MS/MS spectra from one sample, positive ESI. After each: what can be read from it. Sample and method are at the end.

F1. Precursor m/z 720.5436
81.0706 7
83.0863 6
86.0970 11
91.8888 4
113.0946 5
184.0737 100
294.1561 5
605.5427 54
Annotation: Best ion formula, uncertain: C39H77NO8P+. The selected precursor is its M+2 isotope peak. Estimated probability 0.56. Observed at 12.7 min.

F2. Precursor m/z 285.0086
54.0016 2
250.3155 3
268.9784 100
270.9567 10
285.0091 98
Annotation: Likely inorganic or metal-containing ion. Estimated probability 0.65. Observed at 12.7 min.

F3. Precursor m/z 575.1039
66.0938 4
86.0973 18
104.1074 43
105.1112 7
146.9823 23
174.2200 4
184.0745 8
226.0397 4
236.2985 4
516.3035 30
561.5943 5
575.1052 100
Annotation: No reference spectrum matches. No confident formula. Low-mass fragments fit 104.1074 C5H14NO+, 86.0973 C5H12N+. Possible markers: 104.1074 (choline). Observed at 12.7 min.

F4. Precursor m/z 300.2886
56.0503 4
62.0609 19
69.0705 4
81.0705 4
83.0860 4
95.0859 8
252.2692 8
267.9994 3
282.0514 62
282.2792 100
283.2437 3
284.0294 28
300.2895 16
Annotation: [M+H]+ of C18H37NO2; a weak lead is Palmitoylethanolamide, CCCCCCCCCCCCCCCC(=O)NCCO or something close to it. Estimated probability 0.58. Observed at 12.7 min.
Peak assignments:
- 62.0609 C2H8NO+
- 95.0859 C7H11+
- 252.2692 C17H34N+ (CH4O2 lost)
- 282.2792 C18H36NO+ (H2O lost)
- 300.2895 C18H38NO2+ precursor
Ranked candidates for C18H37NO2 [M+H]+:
- Palmitoylethanolamide, CCCCCCCCCCCCCCCC(=O)NCCO, p=0.08
- something else, p=0.92

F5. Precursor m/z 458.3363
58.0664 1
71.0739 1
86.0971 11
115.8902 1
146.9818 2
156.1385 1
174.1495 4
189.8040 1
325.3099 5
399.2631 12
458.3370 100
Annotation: Best ion formula, uncertain: C23H50NNaO4P+. Observed at 12.7 min.

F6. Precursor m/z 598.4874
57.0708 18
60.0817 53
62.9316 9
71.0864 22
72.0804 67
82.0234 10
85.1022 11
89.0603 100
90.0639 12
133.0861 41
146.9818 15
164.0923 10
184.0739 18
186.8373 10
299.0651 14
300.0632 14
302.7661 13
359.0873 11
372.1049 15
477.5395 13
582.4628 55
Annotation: Best ion formula, uncertain: C31H68NO9+. This scan alone may not settle the call. Estimated probability 0.70. Observed at 12.7 min.
Peak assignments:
- 57.0708 C4H9+
- 71.0864 C5H11+
- 85.1022 C6H13+
- 164.0923 C6H14NO4+

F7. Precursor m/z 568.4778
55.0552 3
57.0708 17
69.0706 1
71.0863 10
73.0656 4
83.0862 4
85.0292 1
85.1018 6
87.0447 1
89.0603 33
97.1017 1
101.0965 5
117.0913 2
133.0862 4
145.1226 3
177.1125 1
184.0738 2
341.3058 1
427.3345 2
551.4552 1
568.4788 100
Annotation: [M+NH4]+ of C30H62O8; a weak lead is CCCCCCCCCCCCOCCOCCOCCOCCOCCOCCOCCOCCCC or something close to it. Class: Organooxygen compounds. Estimated probability 0.60. Observed at 12.7 min.
Peak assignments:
- 55.0552 C4H7+
- 57.0708 C4H9+
- 71.0863 C5H11+
- 73.0656 C4H9O+
- 83.0862 C6H11+
- 85.1018 C6H13+
- 101.0965 C6H13O+
- 117.0913 C6H13O2+
- 145.1226 C8H17O2+
- 568.4788 C30H66NO8+ precursor
Ranked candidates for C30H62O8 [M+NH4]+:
- CCCCCCCCCCCCOCCOCCOCCOCCOCCOCCOCCOCCCC, p=0.60
- something else, p=0.40

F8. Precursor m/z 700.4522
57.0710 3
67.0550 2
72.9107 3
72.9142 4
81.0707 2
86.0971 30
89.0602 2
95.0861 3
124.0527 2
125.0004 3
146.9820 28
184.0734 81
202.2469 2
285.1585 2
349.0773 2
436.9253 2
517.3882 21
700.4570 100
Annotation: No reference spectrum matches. Tentative formulas, best first: C35H68NNaO9P+, score 0.45. Low-mass fragments fit 86.0971 C5H12N+. Observed at 12.7 min.

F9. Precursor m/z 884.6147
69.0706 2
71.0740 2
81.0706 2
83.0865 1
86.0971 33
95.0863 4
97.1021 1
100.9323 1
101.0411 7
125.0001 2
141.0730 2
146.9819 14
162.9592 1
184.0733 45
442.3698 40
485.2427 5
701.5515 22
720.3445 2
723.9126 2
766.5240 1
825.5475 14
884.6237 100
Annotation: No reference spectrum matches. No confident formula. Mass differences fit C3H9N to 825.5475. Low-mass fragments fit 95.0863 C7H11+, 86.0971 C5H12N+. Observed at 12.7 min.

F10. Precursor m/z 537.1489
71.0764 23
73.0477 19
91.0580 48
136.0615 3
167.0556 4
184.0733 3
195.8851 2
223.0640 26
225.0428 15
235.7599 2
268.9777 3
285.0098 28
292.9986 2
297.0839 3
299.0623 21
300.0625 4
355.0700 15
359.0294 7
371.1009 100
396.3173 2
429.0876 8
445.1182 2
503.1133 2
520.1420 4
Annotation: Likely siloxane background ion. Estimated probability 0.95. Observed at 12.7 min.

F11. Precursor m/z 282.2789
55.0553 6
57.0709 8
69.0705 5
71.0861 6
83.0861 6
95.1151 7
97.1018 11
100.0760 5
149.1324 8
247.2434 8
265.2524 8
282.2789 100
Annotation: The ion is C18H36NO+. Estimated probability 0.99. Observed at 12.8 min.
Peak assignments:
- 55.0553 C4H7+
- 57.0709 C4H9+
- 69.0705 C5H9+
- 71.0861 C5H11+
- 83.0861 C6H11+
- 97.1018 C7H13+
- 100.0760 C5H10NO+
- 149.1324 C11H17+
- 247.2434 C18H31+ (H2O + NH3 lost)
- 282.2789 C18H36NO+ precursor

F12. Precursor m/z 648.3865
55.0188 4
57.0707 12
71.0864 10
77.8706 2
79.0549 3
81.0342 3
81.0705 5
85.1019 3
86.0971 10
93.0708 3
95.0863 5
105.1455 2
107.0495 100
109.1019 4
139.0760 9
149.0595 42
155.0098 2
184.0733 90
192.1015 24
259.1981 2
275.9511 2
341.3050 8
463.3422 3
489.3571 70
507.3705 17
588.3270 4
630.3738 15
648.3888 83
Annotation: Best ion formula, uncertain: C32H59NO10P+. Estimated probability 0.57. Observed at 12.8 min.
Peak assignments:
- 57.0707 C4H9+
- 71.0864 C5H11+
- 81.0705 C6H9+
- 86.0971 C5H12N+
- 95.0863 C7H11+
- 107.0495 C7H7O+
- 139.0760 C8H11O2+
- 149.0595 C9H9O2+
- 341.3050 C21H41O3+
- 507.3705 C30H51O6+
- 648.3888 C32H59NO10P+ precursor

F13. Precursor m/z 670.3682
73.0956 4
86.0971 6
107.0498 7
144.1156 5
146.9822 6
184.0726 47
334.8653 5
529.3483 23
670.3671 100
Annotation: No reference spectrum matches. No confident formula. Low-mass fragments fit 107.0498 C7H7O+, 86.0971 C5H12N+. Observed at 12.8 min.

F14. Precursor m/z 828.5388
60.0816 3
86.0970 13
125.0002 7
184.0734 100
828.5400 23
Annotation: Likely the lipid PC 36:5;O3 (C44H78NO11P, [M+H]+). Estimated probability 0.80. Observed at 12.8 min.
Peak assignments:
- 86.0970 C5H12N+
- 125.0002 C2H6O4P+
- 828.5400 C44H79NO11P+ precursor

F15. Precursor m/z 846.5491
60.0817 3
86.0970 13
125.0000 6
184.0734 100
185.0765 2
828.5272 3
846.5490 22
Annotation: Tentatively the lipid PC 36:4;O4 (C44H80NO12P, [M+H]+). Estimated probability 0.51. Observed at 12.8 min.
Peak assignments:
- 86.0970 C5H12N+
- 125.0000 C2H6O4P+
- 846.5490 C44H81NO12P+ precursor

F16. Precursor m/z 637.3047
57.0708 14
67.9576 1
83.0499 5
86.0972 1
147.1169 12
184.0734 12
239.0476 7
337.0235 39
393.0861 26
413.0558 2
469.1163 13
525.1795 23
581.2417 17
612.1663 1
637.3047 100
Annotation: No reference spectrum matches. No confident formula. Low-mass fragments fit 147.1169 C11H15+, 83.0499 C5H7O+, 57.0708 C4H9+. Observed at 12.8 min.

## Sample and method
Species: Mus musculus
Instrument: Q Exactive
Sample: genotype: wild type; material: whole brain; extract: chloroform lipid extract, 3x diluted; method: reverse phase LC, Q Exactive, positive mode
Data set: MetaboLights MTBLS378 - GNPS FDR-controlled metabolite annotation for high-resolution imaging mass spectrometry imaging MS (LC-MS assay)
